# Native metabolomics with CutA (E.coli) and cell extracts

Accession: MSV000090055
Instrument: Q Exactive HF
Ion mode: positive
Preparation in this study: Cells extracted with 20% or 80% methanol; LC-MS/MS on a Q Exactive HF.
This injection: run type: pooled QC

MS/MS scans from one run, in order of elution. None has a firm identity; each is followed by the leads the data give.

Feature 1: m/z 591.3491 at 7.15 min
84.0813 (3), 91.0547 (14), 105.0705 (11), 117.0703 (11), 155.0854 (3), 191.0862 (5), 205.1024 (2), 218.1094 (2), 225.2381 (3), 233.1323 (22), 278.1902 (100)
Small ions: 117.0703 C9H9+, 105.0705 C8H9+, 91.0547 C7H7+.

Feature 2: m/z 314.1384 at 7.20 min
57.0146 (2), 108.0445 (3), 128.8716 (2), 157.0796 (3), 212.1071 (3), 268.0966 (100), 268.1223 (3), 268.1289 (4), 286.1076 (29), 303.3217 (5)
[M+H]+ of C18H19NO4, probably Coumarin 314, CCOC(=O)c1cc2cc3c4c(c2oc1=O)CCCN4CCC3. Class: Coumarins and derivatives.
Possible structures for C18H19NO4 [M+H]+ (probability): Coumarin 314, CCOC(=O)c1cc2cc3c4c(c2oc1=O)CCCN4CCC3 (88%) | not listed (12%)
Fragment ions: 268.0966 C16H14NO3+ loss of C2H6O | 286.1076 C16H16NO4+ loss of C2H4

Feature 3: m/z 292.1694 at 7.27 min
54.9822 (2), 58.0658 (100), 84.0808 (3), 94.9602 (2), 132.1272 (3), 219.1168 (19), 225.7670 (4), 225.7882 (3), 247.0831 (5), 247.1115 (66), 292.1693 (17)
[M+H]+ of C20H21NO; best candidate, uncertain: Cotriptyline, CN(C)CC(=O)C=C1c2ccccc2CCc2ccccc21. Class: Dibenzocycloheptenes.
Possible structures for C20H21NO [M+H]+ (probability): Cotriptyline, CN(C)CC(=O)C=C1c2ccccc2CCc2ccccc21 (52%) | 2-(2,5-diphenylfuran-3-yl)-N,N-dimethylethanamine, CN(C)CCc1cc(-c2ccccc2)oc1-c1ccccc1 (24%) | not listed (24%)
Fragment ions: 58.0658 C3H8N+ | 219.1168 C17H15+ loss of C3H7NO | 247.1115 C18H15O+ loss of C2H7N | 292.1693 C20H22NO+ (precursor)

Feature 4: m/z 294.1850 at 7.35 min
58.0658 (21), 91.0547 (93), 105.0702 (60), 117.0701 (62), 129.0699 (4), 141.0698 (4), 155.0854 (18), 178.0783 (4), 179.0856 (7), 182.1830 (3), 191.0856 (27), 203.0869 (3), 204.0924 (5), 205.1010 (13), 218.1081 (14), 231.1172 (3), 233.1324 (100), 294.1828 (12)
[M+H]+ of C20H23NO, probably Amitriptylinoxide, C[N+](C)([O-])CCC=C1c2ccccc2CCc2ccccc21. Class: Dibenzocycloheptenes.
Possible structures for C20H23NO [M+H]+ (probability): Amitriptylinoxide, C[N+](C)([O-])CCC=C1c2ccccc2CCc2ccccc21 (82%) | not listed (18%)
Fragment ions: 58.0658 C3H8N+ dimethyliminium | 91.0547 C7H7+ benzyl/tropylium | 105.0702 C8H9+ loss of C12H15NO | 117.0701 C9H9+ loss of C11H15NO | 155.0854 C12H11+ loss of C8H13NO | 179.0856 C14H11+ loss of C6H13NO | 191.0856 C15H11+ loss of C5H13NO | 205.1010 C16H13+ from *C=C1c2ccccc2CCc2ccccc21 | 233.1324 C18H17+ from *CCC=C1c2ccccc2CCc2ccccc21 | 294.1828 C20H24NO+ (precursor)

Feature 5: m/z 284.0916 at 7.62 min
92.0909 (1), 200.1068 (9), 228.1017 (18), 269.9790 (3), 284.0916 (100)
Tentative composition C16H14NO4+.
Fragment ions: 200.1068 C13H14NO+ loss of C3O3 | 228.1017 C14H14NO2+ loss of C2O2 | 284.0916 C16H14NO4+ (precursor)

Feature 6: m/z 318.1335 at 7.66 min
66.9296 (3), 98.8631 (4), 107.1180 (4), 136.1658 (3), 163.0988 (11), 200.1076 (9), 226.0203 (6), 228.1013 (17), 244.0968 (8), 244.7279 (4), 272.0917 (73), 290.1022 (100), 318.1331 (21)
C17H20NO5+; most likely C17H19NO5 as [M+H]+. No structure assigned.
Fragment ions: 163.0988 C10H13NO+• | 200.1076 C13H14NO+ loss of C4H6O4 | 228.1013 C14H14NO2+ loss of C3H6O3 | 244.0968 C14H14NO3+ loss of C3H6O2 | 272.0917 C15H14NO4+ loss of C2H6O | 290.1022 C15H16NO5+ loss of C2H4 | 318.1331 C17H20NO5+ (precursor)

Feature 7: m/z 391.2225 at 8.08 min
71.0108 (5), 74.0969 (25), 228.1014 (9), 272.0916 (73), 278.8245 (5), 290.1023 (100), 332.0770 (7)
Small ions: 74.0969 C4H12N+. Tentative formulas, best first: C21H31N2O5+, score 0.15.

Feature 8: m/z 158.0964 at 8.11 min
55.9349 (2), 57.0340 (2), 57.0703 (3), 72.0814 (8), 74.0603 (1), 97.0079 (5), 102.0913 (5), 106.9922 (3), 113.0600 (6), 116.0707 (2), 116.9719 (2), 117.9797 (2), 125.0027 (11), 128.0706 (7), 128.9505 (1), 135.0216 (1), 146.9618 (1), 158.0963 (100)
No annotation.

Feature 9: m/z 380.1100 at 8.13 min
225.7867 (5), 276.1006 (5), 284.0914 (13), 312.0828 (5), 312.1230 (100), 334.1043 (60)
C19H19NNaO6+; most likely C19H19NO6 as [M+Na]+. No structure assigned. Another ion of the same compound would help confirm this.
Fragment ions: 276.1006 C16H15NNaO2+ loss of C3H4O4 | 284.0914 C16H14NO4+ loss of C3H5NaO2 | 312.1230 C18H18NO4+ loss of CHNaO2

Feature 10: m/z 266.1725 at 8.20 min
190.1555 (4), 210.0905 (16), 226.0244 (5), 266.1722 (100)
Ion formula C13H25NNaO3+; adduct and structure open. Another ion of the same compound would help confirm this.

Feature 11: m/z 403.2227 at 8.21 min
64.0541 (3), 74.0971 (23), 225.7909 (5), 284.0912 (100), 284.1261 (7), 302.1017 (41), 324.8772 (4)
Tentative composition C22H31N2O5+. Much of the strong signal is not assigned to this ion.

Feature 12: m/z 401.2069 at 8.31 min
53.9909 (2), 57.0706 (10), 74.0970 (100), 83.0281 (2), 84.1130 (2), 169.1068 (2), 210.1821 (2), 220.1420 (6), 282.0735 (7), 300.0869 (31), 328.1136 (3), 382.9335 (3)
Tentative formulas, best first: C22H29N2O5+, score 0.56. If right, neutral C22H28N2O5, [M+H]+. Assuming C22H29N2O5+: fragment formulas: 300.0869 C16H14NO5+, 74.0970 C4H12N+, 57.0706 C4H9+.

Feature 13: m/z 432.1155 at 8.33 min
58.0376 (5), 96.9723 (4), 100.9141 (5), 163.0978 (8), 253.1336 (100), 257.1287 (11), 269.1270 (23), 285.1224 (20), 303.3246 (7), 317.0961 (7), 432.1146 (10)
Small ions: 163.0978 C8H11N4+. Tentative formulas, best first: C19H22N5O3S2+, score 0.40.

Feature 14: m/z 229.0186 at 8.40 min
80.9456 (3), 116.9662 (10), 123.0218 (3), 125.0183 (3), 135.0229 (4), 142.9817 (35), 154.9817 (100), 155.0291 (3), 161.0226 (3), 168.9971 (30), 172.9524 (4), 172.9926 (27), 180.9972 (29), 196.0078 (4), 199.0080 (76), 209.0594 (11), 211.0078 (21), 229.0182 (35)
Neutral losses: H2O to 211.0078, CH2O to 199.0080, C2H4O2 to 168.9971.

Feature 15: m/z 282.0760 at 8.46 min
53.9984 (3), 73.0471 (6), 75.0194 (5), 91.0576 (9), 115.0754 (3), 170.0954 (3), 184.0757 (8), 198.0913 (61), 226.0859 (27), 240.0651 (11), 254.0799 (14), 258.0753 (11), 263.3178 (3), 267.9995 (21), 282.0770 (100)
Tentative composition C16H12NO4+.
Fragment ions: 53.9984 C2NO+ | 184.0757 C12H10NO+ loss of C4H2O3 | 198.0913 C13H12NO+ loss of C3O3 | 226.0859 C14H12NO2+ loss of C2O2 | 240.0651 C14H10NO3+ loss of C2H2O | 282.0770 C16H12NO4+ (precursor)
